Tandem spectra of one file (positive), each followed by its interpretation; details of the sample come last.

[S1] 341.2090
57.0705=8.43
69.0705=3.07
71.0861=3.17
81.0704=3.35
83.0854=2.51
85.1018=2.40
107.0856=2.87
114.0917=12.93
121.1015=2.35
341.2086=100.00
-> Fragments with one fitting formula: 121.1015 C9H13+, 114.0917 C6H12NO+, 107.0856 C8H11+, 85.1018 C6H13+, 83.0854 C6H11+, 81.0704 C6H9+, 71.0861 C5H11+. Eluted at 4.6 min.

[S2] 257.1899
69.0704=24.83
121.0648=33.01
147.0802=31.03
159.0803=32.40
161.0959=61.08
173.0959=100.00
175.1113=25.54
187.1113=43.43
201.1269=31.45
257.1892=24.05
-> Fragments with one fitting formula: 159.0803 C11H11O+, 121.0648 C8H9O+, 69.0704 C5H9+. Eluted at 4.6 min.

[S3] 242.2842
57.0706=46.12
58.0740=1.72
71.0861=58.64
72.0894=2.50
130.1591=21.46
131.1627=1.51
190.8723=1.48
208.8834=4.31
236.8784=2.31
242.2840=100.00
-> Fragments with one fitting formula: 130.1591 C8H20N+, 71.0861 C5H11+. Eluted at 4.5 min.

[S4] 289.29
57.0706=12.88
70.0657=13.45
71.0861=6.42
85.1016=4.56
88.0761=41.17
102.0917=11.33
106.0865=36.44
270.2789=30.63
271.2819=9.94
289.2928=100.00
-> Fragments with one fitting formula: 88.0761 C4H10NO+, 85.1016 C6H13+, 71.0861 C5H11+, 70.0657 C4H8N+. Often a marker: 70.0657 (proline immonium); isomers are possible. Eluted at 4.7 min.

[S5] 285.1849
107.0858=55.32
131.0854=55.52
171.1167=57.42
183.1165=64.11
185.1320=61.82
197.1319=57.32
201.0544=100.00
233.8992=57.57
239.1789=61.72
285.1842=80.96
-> Fragments with one fitting formula: 171.1167 C13H15+, 131.0854 C10H11+, 107.0858 C8H11+. Eluted at 4.6 min.

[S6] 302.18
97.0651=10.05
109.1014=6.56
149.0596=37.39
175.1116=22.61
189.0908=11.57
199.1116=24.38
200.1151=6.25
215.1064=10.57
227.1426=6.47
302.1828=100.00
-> Fragments with one fitting formula: 109.1014 C8H13+, 97.0651 C6H9O+. Eluted at 4.7 min.

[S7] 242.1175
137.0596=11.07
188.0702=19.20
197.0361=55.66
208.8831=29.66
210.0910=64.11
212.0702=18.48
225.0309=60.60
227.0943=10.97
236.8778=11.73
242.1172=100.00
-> No annotation. Eluted at 4.4 min.

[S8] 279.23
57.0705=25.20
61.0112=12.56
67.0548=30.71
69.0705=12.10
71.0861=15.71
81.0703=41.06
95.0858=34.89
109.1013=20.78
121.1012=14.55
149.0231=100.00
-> Fragments with one fitting formula: 121.1012 C9H13+, 109.1013 C8H13+, 71.0861 C5H11+, 67.0548 C5H7+. Eluted at 4.4 min.

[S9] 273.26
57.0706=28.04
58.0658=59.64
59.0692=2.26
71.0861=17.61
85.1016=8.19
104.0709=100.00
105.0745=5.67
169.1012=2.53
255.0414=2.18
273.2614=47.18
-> Fragments with one fitting formula: 85.1016 C6H13+, 71.0861 C5H11+. Eluted at 4.5 min.

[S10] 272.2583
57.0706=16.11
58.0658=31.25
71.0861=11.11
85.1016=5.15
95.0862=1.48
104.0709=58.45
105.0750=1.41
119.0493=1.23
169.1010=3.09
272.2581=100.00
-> Fragments with one fitting formula: 104.0709 C4H10NO2+, 85.1016 C6H13+, 71.0861 C5H11+. Eluted at 4.5 min.

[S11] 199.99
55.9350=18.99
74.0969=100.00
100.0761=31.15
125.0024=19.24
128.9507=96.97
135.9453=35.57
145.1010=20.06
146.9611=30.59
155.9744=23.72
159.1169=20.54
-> Reads as iron adduct ion (FeC4H13O3Cl+). (p = 0.94). Eluted at 4.7 min.

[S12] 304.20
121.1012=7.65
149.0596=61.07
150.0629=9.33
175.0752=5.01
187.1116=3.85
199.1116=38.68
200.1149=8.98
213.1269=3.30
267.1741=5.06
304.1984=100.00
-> C19H27O3+; most likely C19H26O3 as [M+H]+. No structure assigned. What was isolated is the M+1 isotope of that ion. (p = 0.74). Eluted at 4.5 min.

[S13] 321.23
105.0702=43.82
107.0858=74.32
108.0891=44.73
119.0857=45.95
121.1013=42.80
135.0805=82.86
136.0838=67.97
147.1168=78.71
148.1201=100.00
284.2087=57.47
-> Fragments with one fitting formula: 147.1168 C11H15+, 121.1013 C9H13+, 119.0857 C9H11+, 107.0858 C8H11+, 105.0702 C8H9+. Eluted at 4.6 min.

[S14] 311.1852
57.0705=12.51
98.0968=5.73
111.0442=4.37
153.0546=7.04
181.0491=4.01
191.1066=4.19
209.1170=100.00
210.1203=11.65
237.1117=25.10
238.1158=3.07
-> Fragments with one fitting formula: 153.0546 C8H9O3+, 98.0968 C6H12N+. Eluted at 4.5 min.

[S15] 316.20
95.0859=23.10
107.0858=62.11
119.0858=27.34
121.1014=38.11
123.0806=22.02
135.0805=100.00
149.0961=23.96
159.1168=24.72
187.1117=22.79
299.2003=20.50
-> Fragments with one fitting formula: 159.1168 C12H15+, 149.0961 C10H13O+, 135.0805 C9H11O+, 123.0806 C8H11O+, 121.1014 C9H13+, 119.0858 C9H11+, 107.0858 C8H11+, 95.0859 C7H11+. Eluted at 4.7 min.

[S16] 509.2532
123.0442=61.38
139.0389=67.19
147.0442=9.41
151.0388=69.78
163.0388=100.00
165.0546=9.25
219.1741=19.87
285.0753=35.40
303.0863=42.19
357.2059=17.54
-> Fragments with one fitting formula: 151.0388 C8H7O3+, 139.0389 C7H7O3+, 123.0442 C7H7O2+. Eluted at 4.5 min.

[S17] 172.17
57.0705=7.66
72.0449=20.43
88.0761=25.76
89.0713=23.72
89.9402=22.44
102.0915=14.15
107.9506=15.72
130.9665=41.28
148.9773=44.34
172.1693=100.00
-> Fragments with one fitting formula: 102.0915 C5H12NO+, 88.0761 C4H10NO+, 72.0449 C3H6NO+. Eluted at 4.4 min.

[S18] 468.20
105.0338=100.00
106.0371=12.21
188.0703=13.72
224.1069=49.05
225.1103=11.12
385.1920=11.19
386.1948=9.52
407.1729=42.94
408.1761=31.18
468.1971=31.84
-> Not annotated. Eluted at 4.7 min.

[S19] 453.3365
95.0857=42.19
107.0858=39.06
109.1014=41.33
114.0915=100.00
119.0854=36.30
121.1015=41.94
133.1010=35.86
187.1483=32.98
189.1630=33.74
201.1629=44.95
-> Fragments with one fitting formula: 133.1010 C10H13+, 121.1015 C9H13+, 119.0854 C9H11+, 114.0915 C6H12NO+, 109.1014 C8H13+, 107.0858 C8H11+, 95.0857 C7H11+. Eluted at 4.6 min.

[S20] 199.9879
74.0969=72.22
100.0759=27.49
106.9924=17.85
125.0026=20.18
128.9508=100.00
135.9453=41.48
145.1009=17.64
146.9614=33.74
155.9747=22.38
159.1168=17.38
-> Reads as iron adduct ion (FeC5H8N2O3+). (p = 0.96). Eluted at 4.5 min.

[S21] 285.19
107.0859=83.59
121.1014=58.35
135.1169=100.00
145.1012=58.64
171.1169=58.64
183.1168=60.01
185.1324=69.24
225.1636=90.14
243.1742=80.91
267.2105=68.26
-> Fragments with one fitting formula: 135.1169 C10H15+, 121.1014 C9H13+, 107.0859 C8H11+. Eluted at 4.6 min.

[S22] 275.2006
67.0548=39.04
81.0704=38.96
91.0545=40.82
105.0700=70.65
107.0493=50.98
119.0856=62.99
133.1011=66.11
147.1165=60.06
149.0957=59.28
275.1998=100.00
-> Fragments with one fitting formula: 133.1011 C10H13+, 119.0856 C9H11+, 107.0493 C7H7O+, 105.0700 C8H9+, 91.0545 C7H7+, 81.0704 C6H9+, 67.0548 C5H7+. Often a marker: 91.0545 (benzyl or tropylium); isomers are possible. Eluted at 4.4 min.

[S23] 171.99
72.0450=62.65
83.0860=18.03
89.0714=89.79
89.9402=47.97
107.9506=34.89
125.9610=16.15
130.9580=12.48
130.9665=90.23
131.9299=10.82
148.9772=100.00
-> Likely inorganic or metal-containing ion. (p = 0.80). Eluted at 4.5 min.

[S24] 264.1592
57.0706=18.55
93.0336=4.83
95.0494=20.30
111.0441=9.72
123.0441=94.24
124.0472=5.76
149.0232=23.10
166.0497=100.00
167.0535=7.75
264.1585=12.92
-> Fragments with one fitting formula: 166.0497 C8H8NO3+, 149.0232 C8H5O3+, 123.0441 C7H7O2+, 111.0441 C6H7O2+, 95.0494 C6H7O+. Often a marker: 149.0232 (phthalate); isomers are possible. Eluted at 4.6 min.

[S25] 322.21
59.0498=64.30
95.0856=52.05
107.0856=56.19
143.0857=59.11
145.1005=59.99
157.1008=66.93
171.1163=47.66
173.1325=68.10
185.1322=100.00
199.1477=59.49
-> Fragments with one fitting formula: 107.0856 C8H11+, 95.0856 C7H11+. Eluted at 4.6 min.

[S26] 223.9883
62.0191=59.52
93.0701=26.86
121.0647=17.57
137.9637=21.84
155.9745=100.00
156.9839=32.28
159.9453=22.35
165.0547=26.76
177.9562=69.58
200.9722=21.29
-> Likely inorganic or metal-containing ion. (p = 0.80). Eluted at 4.6 min.

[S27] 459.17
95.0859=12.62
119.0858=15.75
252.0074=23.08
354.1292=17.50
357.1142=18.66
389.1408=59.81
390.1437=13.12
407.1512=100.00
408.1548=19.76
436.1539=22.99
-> Fragments with one fitting formula: 119.0858 C9H11+, 95.0859 C7H11+. Eluted at 4.6 min.

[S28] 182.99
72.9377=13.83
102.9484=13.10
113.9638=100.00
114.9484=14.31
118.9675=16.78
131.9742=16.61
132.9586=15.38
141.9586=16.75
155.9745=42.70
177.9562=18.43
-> Likely inorganic or metal-containing ion. (p = 0.80). Eluted at 4.5 min.

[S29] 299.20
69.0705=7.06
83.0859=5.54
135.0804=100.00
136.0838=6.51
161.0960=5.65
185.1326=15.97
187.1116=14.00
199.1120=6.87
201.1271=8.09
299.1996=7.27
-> Fragments with one fitting formula: 161.0960 C11H13O+, 135.0804 C9H11O+, 83.0859 C6H11+. Eluted at 4.6 min.

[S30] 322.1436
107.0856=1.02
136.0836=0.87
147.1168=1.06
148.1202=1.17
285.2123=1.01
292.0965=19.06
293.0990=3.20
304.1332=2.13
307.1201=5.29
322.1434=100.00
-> Fragments with one fitting formula: 147.1168 C11H15+, 107.0856 C8H11+. Eluted at 4.5 min.

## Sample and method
Species: Euphorbiaceae
Instrument: Q-Exactive Plus
Preparation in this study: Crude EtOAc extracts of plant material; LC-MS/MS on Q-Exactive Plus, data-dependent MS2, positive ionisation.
Run details: method: Q-Exactive Plus, ddMS2, positive mode; material: plant crude extract; setting: New Caledonia; extract: ethyl acetate
Title: New Caledonian Euphorbiaceae part2
